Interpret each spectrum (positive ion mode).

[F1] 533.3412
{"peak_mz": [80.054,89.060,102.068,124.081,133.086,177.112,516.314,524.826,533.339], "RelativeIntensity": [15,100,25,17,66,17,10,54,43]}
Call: Mass differences fit NH3 to 516.314. Low-mass fragments fit 89.060 C4H9O2+. No formula scored well. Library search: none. Retention time: 383 s.

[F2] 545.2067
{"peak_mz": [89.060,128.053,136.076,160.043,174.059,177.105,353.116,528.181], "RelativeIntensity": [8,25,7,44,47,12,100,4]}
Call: Ion formula probably C26H33N4O7S+. Another ion of the same compound would help confirm this. Retention time: 388 s.

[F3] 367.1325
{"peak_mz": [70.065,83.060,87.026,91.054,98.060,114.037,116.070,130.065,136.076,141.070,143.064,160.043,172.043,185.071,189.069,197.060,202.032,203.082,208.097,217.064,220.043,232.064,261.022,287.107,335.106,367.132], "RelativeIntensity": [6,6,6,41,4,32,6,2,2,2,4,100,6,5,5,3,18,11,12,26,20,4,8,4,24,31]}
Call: Mass differences fit CH4O to 335.106. Tentatively COC(=O)C(NC(=O)Cc1ccccc1)C1NC(C(=O)O)C(C)(C)S1 (C17H22N2O5S, [M+H]+). Likely class: Carboxylic acids and derivatives. Retention time: 388 s.
Possible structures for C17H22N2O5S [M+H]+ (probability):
  COC(=O)C(NC(=O)Cc1ccccc1)C1NC(C(=O)O)C(C)(C)S1: 0.67
  other: 0.33

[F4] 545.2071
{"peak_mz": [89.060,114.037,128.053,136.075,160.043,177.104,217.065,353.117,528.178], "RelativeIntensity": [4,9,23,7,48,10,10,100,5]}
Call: Ion formula probably C26H33N4O7S+. Another ion of the same compound would help confirm this. Retention time: 389 s.

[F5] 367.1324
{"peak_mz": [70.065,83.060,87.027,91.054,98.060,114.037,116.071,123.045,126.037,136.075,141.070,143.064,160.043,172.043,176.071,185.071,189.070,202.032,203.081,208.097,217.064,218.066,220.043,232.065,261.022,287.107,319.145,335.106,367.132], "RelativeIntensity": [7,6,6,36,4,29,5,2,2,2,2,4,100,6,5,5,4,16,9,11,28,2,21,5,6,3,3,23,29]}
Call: Mass differences fit CH4O to 335.106. Tentatively COC(=O)C(NC(=O)Cc1ccccc1)C1NC(C(=O)O)C(C)(C)S1 (C17H22N2O5S, [M+H]+). Likely class: Carboxylic acids and derivatives. Retention time: 390 s.
Possible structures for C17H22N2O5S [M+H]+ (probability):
  COC(=O)C(NC(=O)Cc1ccccc1)C1NC(C(=O)O)C(C)(C)S1: 0.67
  other: 0.33

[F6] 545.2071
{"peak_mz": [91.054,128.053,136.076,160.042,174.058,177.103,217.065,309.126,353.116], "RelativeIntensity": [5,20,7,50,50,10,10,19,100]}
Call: Ion formula probably C26H33N4O7S+. Another ion of the same compound would help confirm this. Retention time: 390 s.

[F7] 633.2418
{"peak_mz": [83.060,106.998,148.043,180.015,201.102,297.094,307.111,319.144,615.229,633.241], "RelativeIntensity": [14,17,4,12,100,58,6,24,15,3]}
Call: Mass differences fit H2O to 615.229. Low-mass fragments fit 83.060 C4H7N2+. No formula scored well. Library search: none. Retention time: 391 s.

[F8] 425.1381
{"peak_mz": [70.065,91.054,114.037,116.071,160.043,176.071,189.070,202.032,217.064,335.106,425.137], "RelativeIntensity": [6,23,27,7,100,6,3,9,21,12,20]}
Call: Tentatively Furbucillin, CC(C)CC(OC(=O)c1ccco1)C(=O)NC1C(=O)N2C1SC(C)(C)C2C(=O)O or a related isomer (C19H24N2O7S, [M+H]+). A better scan would help confirm this. Retention time: 393 s.
Possible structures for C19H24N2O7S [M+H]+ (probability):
  Furbucillin, CC(C)CC(OC(=O)c1ccco1)C(=O)NC1C(=O)N2C1SC(C)(C)C2C(=O)O: 0.64
  other: 0.36

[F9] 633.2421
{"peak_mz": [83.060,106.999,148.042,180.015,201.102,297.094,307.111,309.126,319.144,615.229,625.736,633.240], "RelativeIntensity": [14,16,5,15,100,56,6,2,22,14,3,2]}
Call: Mass differences fit H2O to 615.229. Low-mass fragments fit 83.060 C4H7N2+. No formula scored well. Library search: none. Retention time: 393 s.

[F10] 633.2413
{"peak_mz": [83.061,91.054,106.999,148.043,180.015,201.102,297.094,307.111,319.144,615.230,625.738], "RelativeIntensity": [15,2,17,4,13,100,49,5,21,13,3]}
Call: Mass differences fit H2O to 615.230. Low-mass fragments fit 83.061 C4H7N2+. Formula candidates: C34H37N2O10+ (score 0.28, explains 89%). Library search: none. Retention time: 394 s.

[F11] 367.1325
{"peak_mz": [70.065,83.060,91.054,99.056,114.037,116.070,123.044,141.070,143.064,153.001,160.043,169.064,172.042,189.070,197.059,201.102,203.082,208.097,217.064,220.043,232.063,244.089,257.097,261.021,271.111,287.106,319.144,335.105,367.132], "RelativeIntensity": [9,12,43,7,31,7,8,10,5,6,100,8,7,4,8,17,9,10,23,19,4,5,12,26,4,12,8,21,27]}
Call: Mass differences fit CH4O to 335.105. Tentatively COC(=O)C(NC(=O)Cc1ccccc1)C1NC(C(=O)O)C(C)(C)S1 (C17H22N2O5S, [M+H]+). Likely class: Carboxylic acids and derivatives. Retention time: 402 s.
Possible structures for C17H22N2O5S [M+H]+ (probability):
  COC(=O)C(NC(=O)Cc1ccccc1)C1NC(C(=O)O)C(C)(C)S1: 0.63
  other: 0.37

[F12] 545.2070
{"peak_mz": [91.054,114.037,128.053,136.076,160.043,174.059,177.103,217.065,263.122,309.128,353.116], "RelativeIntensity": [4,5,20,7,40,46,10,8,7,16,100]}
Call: Ion formula probably C26H33N4O7S+. Another ion of the same compound would help confirm this. Retention time: 403 s.

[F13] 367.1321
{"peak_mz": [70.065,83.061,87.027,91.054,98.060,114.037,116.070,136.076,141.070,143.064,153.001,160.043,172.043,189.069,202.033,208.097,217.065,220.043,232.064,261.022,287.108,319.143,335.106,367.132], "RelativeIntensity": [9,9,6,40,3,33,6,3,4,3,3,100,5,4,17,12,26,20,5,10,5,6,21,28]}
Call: Mass differences fit CH4O to 335.106. Tentatively COC(=O)C(NC(=O)Cc1ccccc1)C1NC(C(=O)O)C(C)(C)S1 (C17H22N2O5S, [M+H]+). Likely class: Carboxylic acids and derivatives. Retention time: 404 s.
Possible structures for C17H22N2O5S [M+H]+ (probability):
  COC(=O)C(NC(=O)Cc1ccccc1)C1NC(C(=O)O)C(C)(C)S1: 0.67
  other: 0.33

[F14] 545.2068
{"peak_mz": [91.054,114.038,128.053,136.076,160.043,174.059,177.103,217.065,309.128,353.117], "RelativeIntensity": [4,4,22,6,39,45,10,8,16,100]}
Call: Ion formula probably C26H33N4O7S+. Another ion of the same compound would help confirm this. Retention time: 405 s.

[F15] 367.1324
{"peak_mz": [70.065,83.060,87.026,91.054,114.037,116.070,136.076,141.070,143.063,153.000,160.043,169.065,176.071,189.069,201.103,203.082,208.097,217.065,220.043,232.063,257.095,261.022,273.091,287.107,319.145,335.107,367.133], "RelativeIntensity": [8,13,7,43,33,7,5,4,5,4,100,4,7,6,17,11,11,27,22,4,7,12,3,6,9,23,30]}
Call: Mass differences fit CH4O to 335.107. Tentatively COC(=O)C(NC(=O)Cc1ccccc1)C1NC(C(=O)O)C(C)(C)S1 (C17H22N2O5S, [M+H]+). Likely class: Carboxylic acids and derivatives. Retention time: 406 s.
Possible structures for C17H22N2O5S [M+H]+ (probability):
  COC(=O)C(NC(=O)Cc1ccccc1)C1NC(C(=O)O)C(C)(C)S1: 0.64
  other: 0.36

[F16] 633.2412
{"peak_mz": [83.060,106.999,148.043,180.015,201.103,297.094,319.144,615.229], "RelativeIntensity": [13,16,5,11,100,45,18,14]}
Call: Mass differences fit H2O to 615.229. Low-mass fragments fit 83.060 C4H7N2+. No formula scored well. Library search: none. Retention time: 406 s.

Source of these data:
Organism or sample type: Mus musculus
Instrument: impact II
Preparation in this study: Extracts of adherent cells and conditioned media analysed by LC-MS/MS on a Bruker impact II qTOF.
Run details: time: 24 h post exposure; material: conditioned medium; dose: MOI 200; treatment: exposed to B. thailandensis; strain: RAW264.7
Dataset: Burkholderia thailandensis-exposed Murine Airway Epithelial and Murine Macrophage Cells and Monocultures
Accession: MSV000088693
